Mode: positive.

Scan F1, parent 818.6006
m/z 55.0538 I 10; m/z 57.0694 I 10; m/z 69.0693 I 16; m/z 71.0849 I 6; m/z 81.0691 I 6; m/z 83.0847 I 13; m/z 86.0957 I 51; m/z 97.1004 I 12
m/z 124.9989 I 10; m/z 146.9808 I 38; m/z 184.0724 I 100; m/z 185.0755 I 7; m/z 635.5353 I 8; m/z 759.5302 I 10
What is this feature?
Best ion formula, uncertain: C48H85NO7P+. This ion alone may not settle the call. Observed at 944 s.
Assigned peaks: 635.5353 C43H71O3+ (loss of C5H14NO4P); 184.0724 C5H15NO4P+; 124.9989 C2H6O4P+; 97.1004 C7H13+; 86.0957 C5H12N+; 83.0847 C6H11+; 81.0691 C6H9+; 71.0849 C5H11+; 69.0693 C5H9+; 57.0694 C4H9+; 55.0538 C4H7+

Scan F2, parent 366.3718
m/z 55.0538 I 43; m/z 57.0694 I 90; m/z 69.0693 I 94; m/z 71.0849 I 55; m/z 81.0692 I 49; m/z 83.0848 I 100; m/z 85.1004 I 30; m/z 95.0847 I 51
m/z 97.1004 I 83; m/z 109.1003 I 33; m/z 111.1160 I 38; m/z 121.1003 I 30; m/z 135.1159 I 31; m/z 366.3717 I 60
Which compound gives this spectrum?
C24H48NO+; most likely C24H47NO as [M+H]+. No structure assigned. Class: Fatty Acyls. Observed at 944 s.
Assigned peaks: 366.3717 C24H48NO+ (precursor); 135.1159 C10H15+; 121.1003 C9H13+; 111.1160 C8H15+; 109.1003 C8H13+; 97.1004 C7H13+; 95.0847 C7H11+; 85.1004 C6H13+; 83.0848 C6H11+; 81.0692 C6H9+; 71.0849 C5H11+; 69.0693 C5H9+; 57.0694 C4H9+; 55.0538 C4H7+

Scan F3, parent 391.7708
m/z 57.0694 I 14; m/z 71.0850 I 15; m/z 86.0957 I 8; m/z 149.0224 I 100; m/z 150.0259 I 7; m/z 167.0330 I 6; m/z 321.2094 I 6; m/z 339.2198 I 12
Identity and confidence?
By mass alone: 86.0957 C5H12N+, 71.0850 C5H11+, 57.0694 C4H9+. Observed at 944 s.

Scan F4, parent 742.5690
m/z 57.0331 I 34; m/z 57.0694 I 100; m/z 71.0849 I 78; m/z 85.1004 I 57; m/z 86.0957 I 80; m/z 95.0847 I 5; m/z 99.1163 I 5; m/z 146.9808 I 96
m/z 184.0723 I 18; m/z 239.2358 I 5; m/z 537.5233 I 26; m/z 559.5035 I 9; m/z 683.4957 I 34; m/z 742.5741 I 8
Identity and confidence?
Best ion formula, uncertain: C40H82NNaO7P+. Observed at 937 s.
Assigned peaks: 742.5741 C40H82NNaO7P+ (precursor); 683.4957 C37H73NaO7P+ (loss of C3H9N); 537.5233 C38H67N+•; 239.2358 C16H31O+; 146.9808 C2H5NaO4P+; 99.1163 C7H15+; 95.0847 C7H11+; 86.0957 C5H12N+; 85.1004 C6H13+; 71.0849 C5H11+; 57.0694 C4H9+; 57.0331 C3H5O+

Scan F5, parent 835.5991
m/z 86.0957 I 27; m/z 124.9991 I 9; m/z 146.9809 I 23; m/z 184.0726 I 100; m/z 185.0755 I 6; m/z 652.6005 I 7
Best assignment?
Best ion formula, uncertain: C46H86NNaO8P+. Class: Glycerophospholipids. What was isolated is the M+1 isotope of that ion. Observed at 938 s.

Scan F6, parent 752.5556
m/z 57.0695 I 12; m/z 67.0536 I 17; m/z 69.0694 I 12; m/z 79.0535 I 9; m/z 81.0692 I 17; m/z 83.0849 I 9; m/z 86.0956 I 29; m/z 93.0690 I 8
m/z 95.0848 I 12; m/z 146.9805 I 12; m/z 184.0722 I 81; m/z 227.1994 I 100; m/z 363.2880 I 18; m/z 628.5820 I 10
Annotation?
Best ion formula, uncertain: C43H79NO7P+. Class: Glycerophospholipids. Observed at 940 s.
Assigned peaks: 227.1994 C14H27O2+; 184.0722 C5H15NO4P+; 95.0848 C7H11+; 93.0690 C7H9+; 86.0956 C5H12N+; 83.0849 C6H11+; 81.0692 C6H9+; 79.0535 C6H7+; 69.0694 C5H9+; 67.0536 C5H7+; 57.0695 C4H9+

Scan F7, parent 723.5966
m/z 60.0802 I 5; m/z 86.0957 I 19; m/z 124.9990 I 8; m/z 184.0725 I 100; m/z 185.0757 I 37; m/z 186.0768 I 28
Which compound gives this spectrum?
By mass alone: 86.0957 C5H12N+, 60.0802 C3H10N+. Observed at 939 s.

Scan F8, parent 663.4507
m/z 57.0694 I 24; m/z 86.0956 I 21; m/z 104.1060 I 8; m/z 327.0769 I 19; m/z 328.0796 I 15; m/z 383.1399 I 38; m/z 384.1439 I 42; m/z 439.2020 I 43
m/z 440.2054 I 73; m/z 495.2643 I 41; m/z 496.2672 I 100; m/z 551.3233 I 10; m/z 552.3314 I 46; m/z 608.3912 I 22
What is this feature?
By mass alone: 104.1060 C5H14NO+, 86.0956 C5H12N+, 57.0694 C4H9+. Observed at 928 s.

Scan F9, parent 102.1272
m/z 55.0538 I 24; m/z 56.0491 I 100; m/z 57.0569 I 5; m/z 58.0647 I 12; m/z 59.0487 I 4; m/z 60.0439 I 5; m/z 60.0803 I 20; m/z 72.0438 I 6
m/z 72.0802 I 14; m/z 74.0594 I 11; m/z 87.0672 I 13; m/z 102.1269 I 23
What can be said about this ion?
C6H16N+; most likely C6H15N as [M+H]+. No structure assigned. Observed at 933 s.

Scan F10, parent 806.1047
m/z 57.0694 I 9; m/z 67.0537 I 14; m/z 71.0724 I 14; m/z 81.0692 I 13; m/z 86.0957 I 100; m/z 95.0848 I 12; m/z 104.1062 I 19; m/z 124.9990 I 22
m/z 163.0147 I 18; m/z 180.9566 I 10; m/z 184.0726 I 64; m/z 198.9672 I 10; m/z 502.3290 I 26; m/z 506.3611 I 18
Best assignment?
By mass alone: 104.1062 C5H14NO+, 95.0848 C7H11+, 86.0957 C5H12N+, 81.0692 C6H9+, 67.0537 C5H7+, 57.0694 C4H9+. Possible markers: 104.1062 (choline). Observed at 924 s.

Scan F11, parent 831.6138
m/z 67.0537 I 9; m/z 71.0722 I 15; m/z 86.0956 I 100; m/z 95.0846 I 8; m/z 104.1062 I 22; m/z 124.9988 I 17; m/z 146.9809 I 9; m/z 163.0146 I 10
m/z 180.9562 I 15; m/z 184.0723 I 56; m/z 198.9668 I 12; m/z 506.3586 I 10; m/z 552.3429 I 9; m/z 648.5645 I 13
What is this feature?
By mass alone: 104.1062 C5H14NO+, 95.0846 C7H11+, 86.0956 C5H12N+, 67.0537 C5H7+. Possible markers: 104.1062 (choline). Observed at 934 s.

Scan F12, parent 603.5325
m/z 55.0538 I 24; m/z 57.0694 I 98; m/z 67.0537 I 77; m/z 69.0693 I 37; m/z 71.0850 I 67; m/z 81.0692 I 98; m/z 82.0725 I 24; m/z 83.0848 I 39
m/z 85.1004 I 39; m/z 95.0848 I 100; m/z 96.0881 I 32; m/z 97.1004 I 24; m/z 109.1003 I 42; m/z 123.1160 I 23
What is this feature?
C39H71O4+; most likely C39H72O5 as [M+H-H2O]+. No structure assigned. Class: Glycerolipids. Observed at 926 s.
Assigned peaks: 123.1160 C9H15+; 109.1003 C8H13+; 97.1004 C7H13+; 95.0848 C7H11+; 85.1004 C6H13+; 83.0848 C6H11+; 81.0692 C6H9+; 71.0850 C5H11+; 69.0693 C5H9+; 67.0537 C5H7+; 57.0694 C4H9+; 55.0538 C4H7+

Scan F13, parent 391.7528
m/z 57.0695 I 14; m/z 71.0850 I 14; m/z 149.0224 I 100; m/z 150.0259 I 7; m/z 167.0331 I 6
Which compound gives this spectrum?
By mass alone: 71.0850 C5H11+, 57.0695 C4H9+. Observed at 928 s.

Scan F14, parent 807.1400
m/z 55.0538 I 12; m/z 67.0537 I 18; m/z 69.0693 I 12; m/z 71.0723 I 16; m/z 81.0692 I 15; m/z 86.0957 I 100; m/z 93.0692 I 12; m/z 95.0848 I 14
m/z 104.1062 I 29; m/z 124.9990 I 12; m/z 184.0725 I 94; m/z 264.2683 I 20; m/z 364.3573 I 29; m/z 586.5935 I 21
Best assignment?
By mass alone: 104.1062 C5H14NO+, 95.0848 C7H11+, 93.0692 C7H9+, 86.0957 C5H12N+, 81.0692 C6H9+, 69.0693 C5H9+, 67.0537 C5H7+, 55.0538 C4H7+. Possible markers: 104.1062 (choline). Observed at 929 s.

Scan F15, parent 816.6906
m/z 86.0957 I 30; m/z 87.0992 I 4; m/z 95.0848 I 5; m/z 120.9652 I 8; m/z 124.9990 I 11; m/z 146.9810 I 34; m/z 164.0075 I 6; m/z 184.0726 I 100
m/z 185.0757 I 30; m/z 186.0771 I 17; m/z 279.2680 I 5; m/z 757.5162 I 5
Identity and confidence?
Probably SM 41:2;O2, C46H91N2O6P, as [M+NH4]+. This ion alone may not settle the call. Observed at 940 s.
Assigned peaks: 184.0726 C5H15NO4P+; 124.9990 C2H6O4P+; 95.0848 C7H11+; 86.0957 C5H12N+

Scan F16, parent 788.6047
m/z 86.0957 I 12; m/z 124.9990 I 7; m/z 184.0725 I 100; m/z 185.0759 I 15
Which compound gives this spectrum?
Best ion formula, uncertain: C44H85NO8P+. What was isolated is the M+2 isotope of that ion. Observed at 931 s.

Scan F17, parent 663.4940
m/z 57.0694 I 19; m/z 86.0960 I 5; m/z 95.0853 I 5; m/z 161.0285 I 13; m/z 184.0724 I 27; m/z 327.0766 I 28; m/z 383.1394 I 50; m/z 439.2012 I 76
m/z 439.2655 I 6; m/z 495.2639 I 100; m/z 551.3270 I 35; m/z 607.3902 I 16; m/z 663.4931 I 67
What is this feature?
By mass alone: 86.0960 C5H12N+, 57.0694 C4H9+. Observed at 937 s.

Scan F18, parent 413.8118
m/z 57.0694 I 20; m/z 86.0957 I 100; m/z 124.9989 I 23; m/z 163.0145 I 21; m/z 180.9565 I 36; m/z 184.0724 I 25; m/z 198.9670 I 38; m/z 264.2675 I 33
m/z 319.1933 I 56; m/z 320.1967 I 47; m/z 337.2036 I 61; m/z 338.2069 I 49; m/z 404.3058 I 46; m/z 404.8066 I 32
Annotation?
By mass alone: 86.0957 C5H12N+, 57.0694 C4H9+. Observed at 925 s.

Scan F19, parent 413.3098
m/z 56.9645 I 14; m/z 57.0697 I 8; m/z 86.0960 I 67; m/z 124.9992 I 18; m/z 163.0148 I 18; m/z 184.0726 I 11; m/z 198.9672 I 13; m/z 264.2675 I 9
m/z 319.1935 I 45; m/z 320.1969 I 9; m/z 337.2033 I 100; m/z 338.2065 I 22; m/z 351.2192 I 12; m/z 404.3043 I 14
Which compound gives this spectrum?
By mass alone: 86.0960 C5H12N+, 57.0697 C4H9+. Observed at 924 s.

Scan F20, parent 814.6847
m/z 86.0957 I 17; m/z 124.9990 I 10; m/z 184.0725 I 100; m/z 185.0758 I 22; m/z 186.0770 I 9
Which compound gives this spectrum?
[M+H]+ of SM 42:2;O2, C47H93N2O6P. What was isolated is the M+1 isotope of that ion. Observed at 938 s.

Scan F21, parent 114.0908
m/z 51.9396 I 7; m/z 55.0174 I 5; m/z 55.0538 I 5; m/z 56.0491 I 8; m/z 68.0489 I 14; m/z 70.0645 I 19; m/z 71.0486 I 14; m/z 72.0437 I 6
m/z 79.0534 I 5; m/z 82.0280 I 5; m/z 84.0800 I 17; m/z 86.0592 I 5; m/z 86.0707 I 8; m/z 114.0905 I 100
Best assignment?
C6H12NO+; most likely C6H11NO as [M+H]+. No structure assigned. Observed at 936 s.
Ranked candidates for C6H11NO [M+H]+: Caprolactam, OC1=NCCCCC1 (0.32); 2-imino-4-methylpentanal, CC(C)CC(=N)C=O (0.05); 2-iminohexanal, CCCCC(=N)C=O (0.05); not listed (0.58)
Assigned peaks: 114.0905 C6H12NO+ (precursor); 86.0592 C4H8NO+ (loss of C2H4); 84.0800 C5H10N+ (loss of CH2O); 79.0534 C6H7+ (loss of H2O + NH3); 72.0437 C3H6NO+ (loss of C3H6); 71.0486 C4H7O+ (loss of C2H5N); 70.0645 C4H8N+ (loss of C2H4O); 68.0489 C4H6N+ (loss of C2H6O); 56.0491 C3H6N+ (loss of C3H6O); 55.0538 C4H7+ (loss of C2H5NO); 55.0174 C3H3O+ (loss of C3H9N)

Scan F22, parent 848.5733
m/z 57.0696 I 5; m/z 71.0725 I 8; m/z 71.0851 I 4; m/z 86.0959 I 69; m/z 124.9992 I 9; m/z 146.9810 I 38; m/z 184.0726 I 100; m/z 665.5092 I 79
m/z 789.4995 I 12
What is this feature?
Best ion formula, uncertain: C46H84NNaO9P+. Class: Glycerophospholipids. Observed at 934 s.
Assigned peaks: 789.4995 C43H75NaO9P+ (loss of C3H9N); 665.5092 C43H69O5+ (loss of C3H15NNaO4P); 146.9810 C2H5NaO4P+; 86.0959 C5H12N+; 71.0851 C5H11+; 57.0696 C4H9+

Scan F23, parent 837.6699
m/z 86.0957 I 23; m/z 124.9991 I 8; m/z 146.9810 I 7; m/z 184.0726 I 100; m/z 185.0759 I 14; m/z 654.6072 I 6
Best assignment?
Best ion formula, uncertain: C47H93N2NaO6P+. Class: Sphingolipids. What was isolated is the M+2 isotope of that ion. Observed at 944 s.

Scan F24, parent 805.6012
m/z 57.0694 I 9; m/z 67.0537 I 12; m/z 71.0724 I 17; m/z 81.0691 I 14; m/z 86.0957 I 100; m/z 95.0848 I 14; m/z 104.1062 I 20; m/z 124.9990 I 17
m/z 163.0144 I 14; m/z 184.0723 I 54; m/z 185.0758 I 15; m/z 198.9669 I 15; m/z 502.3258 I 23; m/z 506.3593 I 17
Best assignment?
By mass alone: 104.1062 C5H14NO+, 95.0848 C7H11+, 86.0957 C5H12N+, 81.0691 C6H9+, 67.0537 C5H7+, 57.0694 C4H9+. Possible markers: 104.1062 (choline). Observed at 928 s.

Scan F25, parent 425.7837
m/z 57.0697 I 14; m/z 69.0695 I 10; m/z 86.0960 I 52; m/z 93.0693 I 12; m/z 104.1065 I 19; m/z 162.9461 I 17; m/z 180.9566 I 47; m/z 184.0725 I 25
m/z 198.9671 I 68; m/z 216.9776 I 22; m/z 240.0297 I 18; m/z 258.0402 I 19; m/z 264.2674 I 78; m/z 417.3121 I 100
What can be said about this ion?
By mass alone: 104.1065 C5H14NO+, 93.0693 C7H9+, 86.0960 C5H12N+, 69.0695 C5H9+, 57.0697 C4H9+. Possible markers: 104.1065 (choline). Observed at 945 s.

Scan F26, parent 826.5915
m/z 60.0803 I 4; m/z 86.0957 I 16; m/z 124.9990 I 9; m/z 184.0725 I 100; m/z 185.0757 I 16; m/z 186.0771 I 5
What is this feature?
C46H85NO9P+; most likely C46H84NO9P as [M+H]+. No structure assigned. Class: Glycerophospholipids. Observed at 934 s.
Assigned peaks: 184.0725 C5H15NO4P+; 124.9990 C2H6O4P+; 86.0957 C5H12N+; 60.0803 C3H10N+

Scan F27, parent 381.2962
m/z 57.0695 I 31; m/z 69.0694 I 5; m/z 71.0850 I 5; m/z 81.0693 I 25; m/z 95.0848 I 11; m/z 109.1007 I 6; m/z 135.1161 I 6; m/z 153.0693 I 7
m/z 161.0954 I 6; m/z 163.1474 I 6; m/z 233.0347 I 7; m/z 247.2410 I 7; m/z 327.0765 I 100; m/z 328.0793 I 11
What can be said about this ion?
Best ion formula, uncertain: C21H42NaO4+. This ion alone may not settle the call. Much of the strong signal is not assigned to this ion. Observed at 933 s.

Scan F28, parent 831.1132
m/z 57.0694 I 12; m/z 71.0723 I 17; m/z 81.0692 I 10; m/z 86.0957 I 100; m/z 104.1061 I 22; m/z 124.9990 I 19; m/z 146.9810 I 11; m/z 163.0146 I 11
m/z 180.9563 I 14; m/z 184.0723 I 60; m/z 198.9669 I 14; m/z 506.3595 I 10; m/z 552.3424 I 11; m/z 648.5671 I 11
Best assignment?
By mass alone: 104.1061 C5H14NO+, 86.0957 C5H12N+, 81.0692 C6H9+, 57.0694 C4H9+. Possible markers: 104.1061 (choline). Observed at 934 s.

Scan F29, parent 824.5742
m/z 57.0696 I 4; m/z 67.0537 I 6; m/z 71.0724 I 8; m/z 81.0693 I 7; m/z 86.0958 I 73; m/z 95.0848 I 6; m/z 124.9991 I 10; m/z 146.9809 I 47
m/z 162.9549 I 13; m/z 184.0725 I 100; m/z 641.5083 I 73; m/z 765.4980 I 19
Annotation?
Probably PC 38:5;O, C46H82NO9P, as [M+H]+. This scan alone may not settle the call. Observed at 927 s.
Assigned peaks: 184.0725 C5H15NO4P+; 124.9991 C2H6O4P+; 95.0848 C7H11+; 86.0958 C5H12N+; 81.0693 C6H9+; 67.0537 C5H7+; 57.0696 C4H9+

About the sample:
Source: Homo sapiens
Acquired on: Orbitrap Fusion Lumos
Sample: method: C18 HSS T3, positive mode; extract: cold ethanol protein precipitation; group: suite 3 material B; material: plasma (NIST RM 8231 suite)
Project: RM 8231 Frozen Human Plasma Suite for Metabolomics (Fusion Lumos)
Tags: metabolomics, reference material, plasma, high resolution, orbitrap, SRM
